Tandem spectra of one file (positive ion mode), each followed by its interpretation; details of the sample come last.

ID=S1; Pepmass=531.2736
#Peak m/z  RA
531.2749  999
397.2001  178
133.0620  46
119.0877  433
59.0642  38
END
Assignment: Ion formula probably C33H39O6+. Another ion of the same compound would help confirm this. tR 2.2 min.

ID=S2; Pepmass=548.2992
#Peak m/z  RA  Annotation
548.2983  266  precursor
531.2723  999  C33H39O6+
495.3647  29
489.2268  36
471.1699  21
411.1765  42
397.2114  135
307.1147  96
263.1320  85
235.1499  25
157.1000  24
133.0673  53
119.0857  247  C9H11+
END
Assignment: Ion C33H42NO6+, likely [M+NH4]+ of C33H38O6; structure open. tR 2.2 min.

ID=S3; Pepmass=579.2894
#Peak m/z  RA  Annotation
579.2911  204  precursor
301.1397  999  C16H22NaO4+
END
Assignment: Ion formula probably C32H44NaO8+. A better scan would help confirm this. tR 2.3 min.

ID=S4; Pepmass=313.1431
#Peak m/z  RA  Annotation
313.1435  528  precursor
295.1972  115
271.9365  33
239.0653  51
205.0866  265  C12H13O3+
170.0881  37
149.0235  999  C8H5O3+
91.0549  688  C7H7+
65.0416  48
END
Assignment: Tentatively Benzyl butyl phthalate, CCCCOC(=O)c1ccccc1C(=O)OCc1ccccc1 or a related isomer (C19H20O4, [M+H]+). Likely class: Benzene and substituted derivatives. tR 2.3 min.
Structure candidates for C19H20O4 [M+H]+, most likely first: Benzyl butyl phthalate, CCCCOC(=O)c1ccccc1C(=O)OCc1ccccc1 52% | other 48%

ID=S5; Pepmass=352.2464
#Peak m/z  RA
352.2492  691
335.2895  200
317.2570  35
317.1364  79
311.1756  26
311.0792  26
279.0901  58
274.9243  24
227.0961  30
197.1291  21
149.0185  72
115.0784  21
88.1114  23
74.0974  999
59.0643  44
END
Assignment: Small ions: 74.0974 C4H12N+. Tentative formulas, best first: C20H34NO4+, score 0.26. tR 2.3 min.

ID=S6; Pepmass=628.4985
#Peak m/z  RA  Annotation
628.4972  999  precursor
626.5068  16
611.4753  148  C32H67O10+
611.3731  17
415.2558  104  C18H39O10+
327.2117  7
301.1502  5
221.1344  7  C17H17+
193.1240  14  C12H17O2+
177.1110  18  C8H17O4+
133.0860  34  C6H13O3+
89.0587  19  C4H9O2+
END
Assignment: Tentatively CCCCCCCCCCCCCCOCCOCCOCCOCCOCCOCCOCCOCCOCCO or a related isomer (C32H66O10, [M+NH4]+). Likely class: Organooxygen compounds. tR 2.3 min.
Structure candidates for C32H66O10 [M+NH4]+, most likely first: CCCCCCCCCCCCCCOCCOCCOCCOCCOCCOCCOCCOCCOCCO 54% | other 46%

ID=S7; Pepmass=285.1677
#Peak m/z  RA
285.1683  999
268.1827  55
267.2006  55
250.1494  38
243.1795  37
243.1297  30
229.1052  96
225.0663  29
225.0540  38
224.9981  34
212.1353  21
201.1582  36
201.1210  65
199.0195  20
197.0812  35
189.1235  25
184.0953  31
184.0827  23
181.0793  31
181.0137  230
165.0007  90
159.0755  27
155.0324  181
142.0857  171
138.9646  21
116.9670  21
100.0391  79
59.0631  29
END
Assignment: Losses from the precursor: C4H8 to 229.1052. tR 2.5 min.

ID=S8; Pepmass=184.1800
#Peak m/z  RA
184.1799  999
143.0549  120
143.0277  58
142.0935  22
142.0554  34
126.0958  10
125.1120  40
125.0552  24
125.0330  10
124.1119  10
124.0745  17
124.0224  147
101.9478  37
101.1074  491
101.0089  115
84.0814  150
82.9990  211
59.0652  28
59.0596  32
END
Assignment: Small ions: 101.1074 C5H13N2+, 84.0814 C5H10N+, 59.0596 C2H7N2+. tR 2.5 min.

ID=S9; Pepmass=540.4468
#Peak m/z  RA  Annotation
540.4446  999  precursor
523.4199  371  C28H59O8+
480.1977  13
479.3948  10
435.3729  9
329.3019  22
327.2055  51
285.2774  19  C18H37O2+
283.1780  10
241.2574  8
239.1491  8
177.1107  30
133.0854  40
89.0598  23
END
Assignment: Ion C28H62NO8+, likely [M+NH4]+ of C28H58O8; structure open. tR 2.5 min.
Structure candidates for C28H58O8 [M+NH4]+, most likely first: CCCCCCCCCCCCCCOCCOCCOCCOCCOCCOCCOCCO 25% | CCCCCCCCCCCCC(C)OCCOCCOCCOCCOCCOCCOCCO (in silico) 6% | other 69%

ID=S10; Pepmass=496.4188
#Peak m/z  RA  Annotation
496.4214  999  precursor
479.3931  685  C26H55O7+
478.2358  29
414.2708  15
377.1335  16
329.3010  14
285.2796  25
283.1760  155  C12H27O7+
239.1465  18
177.1126  32
133.0851  65
89.0608  49
END
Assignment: Tentatively 3,6,9,12,15,18-Hexaoxadotriacontan-1-ol, CCCCCCCCCCCCCCOCCOCCOCCOCCOCCOCCO or a related isomer (C26H54O7, [M+NH4]+). Likely class: Organooxygen compounds. tR 2.6 min.
Structure candidates for C26H54O7 [M+NH4]+, most likely first: 3,6,9,12,15,18-Hexaoxadotriacontan-1-ol, CCCCCCCCCCCCCCOCCOCCOCCOCCOCCOCCO 67% | other 33%

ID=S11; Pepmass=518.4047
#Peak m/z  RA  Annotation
518.4045  409  precursor
501.3751  59  C28H53O7+
483.3693  999  C28H51O6+
441.3226  54  C25H45O6+
381.3000  122
313.2730  159  C19H37O3+
307.2640  31
245.1400  91  C12H21O5+
227.1276  159  C12H19O4+
171.1013  48  C9H15O3+
159.0666  52  C7H11O4+
END
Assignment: Ion formula probably C28H56NO7+. tR 2.6 min.

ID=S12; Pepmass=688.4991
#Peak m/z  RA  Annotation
688.5015  999  precursor
671.4736  219  C37H67O10+
670.3823  17
653.4626  600  C37H65O9+
503.3016  24
483.3689  385  C28H51O6+
465.3593  13
415.2333  289  C21H35O8+
397.2227  343
245.1371  20
227.1287  170  C12H19O4+
171.1011  36  C9H15O3+
END
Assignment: Ion formula probably C37H70NO10+. tR 2.6 min.

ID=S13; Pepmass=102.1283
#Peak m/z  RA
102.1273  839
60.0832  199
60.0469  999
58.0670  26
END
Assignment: Ion formula probably C6H16N+. tR 2.6 min.

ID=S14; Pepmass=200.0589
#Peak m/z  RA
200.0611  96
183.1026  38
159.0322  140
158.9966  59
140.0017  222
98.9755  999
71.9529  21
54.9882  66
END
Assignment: Probably not a sample metabolite as such: calcium adduct ion, CaC7H14NO3+. tR 2.7 min.

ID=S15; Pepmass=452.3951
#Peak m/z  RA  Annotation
452.3933  776  precursor
435.3650  999  C24H51O6+
417.3305  71
399.3302  37
392.1018  23
315.2971  25
313.2880  25
285.2699  31
239.1487  103  C10H23O6+
133.0830  76
89.0611  62
57.0731  24
END
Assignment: Tentatively CCCCCCCCCCCCCCOCCOCCOCCOCCOCCO or a related isomer (C24H50O6, [M+NH4]+). Likely class: Organooxygen compounds. A better scan would help confirm this. tR 2.7 min.
Structure candidates for C24H50O6 [M+NH4]+, most likely first: CCCCCCCCCCCCCCOCCOCCOCCOCCOCCO 59% | other 41%

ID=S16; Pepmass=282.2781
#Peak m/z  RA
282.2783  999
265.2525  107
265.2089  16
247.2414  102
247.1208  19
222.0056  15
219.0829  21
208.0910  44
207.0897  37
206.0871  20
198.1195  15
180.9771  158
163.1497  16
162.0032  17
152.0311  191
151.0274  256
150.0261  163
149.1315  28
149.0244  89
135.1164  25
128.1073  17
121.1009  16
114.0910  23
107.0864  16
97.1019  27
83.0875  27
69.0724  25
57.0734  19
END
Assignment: Ion formula probably C18H36NO+. tR 2.7 min.

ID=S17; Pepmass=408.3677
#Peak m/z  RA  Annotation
408.3696  410  precursor
391.3398  999  C22H47O5+
391.2844  271
391.2050  26
285.2761  22
279.1557  27
251.0465  28
221.1740  22
195.1221  117  C8H19O5+
167.0326  46
149.0227  371
133.0865  57
130.1585  53
89.0602  56
71.0868  20
END
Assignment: Tentatively 2-[2-[2-(2-tetradecoxyethoxy)ethoxy]ethoxy]ethanol, CCCCCCCCCCCCCCOCCOCCOCCOCCO or a related isomer (C22H46O5, [M+NH4]+). Likely class: Organooxygen compounds. tR 2.7 min.
Structure candidates for C22H46O5 [M+NH4]+, most likely first: 2-[2-[2-(2-tetradecoxyethoxy)ethoxy]ethoxy]ethanol, CCCCCCCCCCCCCCOCCOCCOCCOCCO 62% | other 38%

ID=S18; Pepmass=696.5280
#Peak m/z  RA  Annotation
696.5233  999  precursor
679.4949  118  C36H71O11+
441.3593  8
353.3039  8
309.2786  314  C20H37O2+
133.0844  9
END
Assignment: Tentatively CCCCCCCCC=CCCCCCCCC(=O)OCCOCCOCCOCCOCCOCCOCCOCCOCCO or a related isomer (C36H70O11, [M+NH4]+). Likely class: Fatty Acyls. tR 2.9 min.
Structure candidates for C36H70O11 [M+NH4]+, most likely first: CCCCCCCCC=CCCCCCCCC(=O)OCCOCCOCCOCCOCCOCCOCCOCCOCCO 59% | other 41%

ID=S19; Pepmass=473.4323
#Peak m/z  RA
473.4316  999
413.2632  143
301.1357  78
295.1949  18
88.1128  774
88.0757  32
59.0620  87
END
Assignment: Small ions: 88.1128 C5H14N+. Tentative formulas, best first: C27H57N2O4+, score 0.16. tR 3.0 min.

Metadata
Run details: material: lipid standards; run type: standard; method: QTOF positive mode
Project: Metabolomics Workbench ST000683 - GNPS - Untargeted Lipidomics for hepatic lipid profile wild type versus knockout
Keywords: Metabolomics Workbench, ST000683, MS analysis
Accession: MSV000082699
